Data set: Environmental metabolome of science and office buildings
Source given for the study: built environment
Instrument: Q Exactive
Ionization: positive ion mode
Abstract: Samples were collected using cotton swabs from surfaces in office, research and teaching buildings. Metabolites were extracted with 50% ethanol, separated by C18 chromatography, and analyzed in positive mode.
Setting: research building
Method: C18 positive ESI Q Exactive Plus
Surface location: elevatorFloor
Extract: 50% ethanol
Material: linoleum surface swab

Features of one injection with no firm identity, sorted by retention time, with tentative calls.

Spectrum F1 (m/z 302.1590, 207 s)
81.070 11 C6H9+
85.040 19
97.065 9 C6H9O+
121.101 13 C9H13+ loss of C5H11NO6
149.096 10 C10H13O+ loss of C4H11NO5
181.086 10 C10H13O3+ loss of C4H11NO3
207.101 100 C12H15O3+ loss of C2H9NO3
209.117 18 C12H17O3+ loss of C2H7NO3
213.148 100 C12H21O3+ loss of C2H3NO3
221.117 18 C13H17O3+ loss of CH7NO3
249.112 57 C14H17O4+ loss of 2 H2O + NH3
249.148 10
267.123 95 C14H19O5+ loss of H2O + NH3
267.159 25
Assignment: Ion formula probably C14H24NO6+. Confidence 0.61.

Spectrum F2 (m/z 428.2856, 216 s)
59.049 14 C3H7O+
73.028 9 C3H5O2+
73.065 6 C4H9O+
85.065 20 C5H9O+
87.044 56 C4H7O2+
89.060 100 C4H9O2+
101.060 8 C5H9O2+
103.075 6 C5H11O2+
117.091 6 C6H13O2+
129.091 24 C7H13O2+
133.086 64
173.117 19 C9H17O3+
177.112 18 C8H17O4+
411.258 15 C19H39O9+ loss of NH3
Assignment: Tentatively C=CCOCCOCCOCCOCCOCCOCCOCCOCCO (C19H38O9, [M+NH4]+). Class: Organooxygen compounds. Confidence 0.59.
Structure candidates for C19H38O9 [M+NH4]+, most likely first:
- C=CCOCCOCCOCCOCCOCCOCCOCCOCCO 0.59
- C=C(C)OCCOCCOCCOCCOCCOCCOCCOCCO 0.05
- none of these 0.36

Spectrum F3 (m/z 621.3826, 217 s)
59.049 2 C3H7O+
87.044 1 C4H7O2+
89.060 3
103.075 2 C5H11O2+
133.086 2
147.101 1 C7H15O3+
177.112 1
365.288 2
377.205 3 C18H30N2NaO5+
457.313 1
493.335 12 C24H46N4NaO5+ loss of C6H8O3
494.338 2
621.382 100 precursor
Assignment: Likely formula C30H54N4O8 ([M+Na]+, ion C30H54N4NaO8+). Another ion of the same compound would help confirm this. Confidence 0.86.
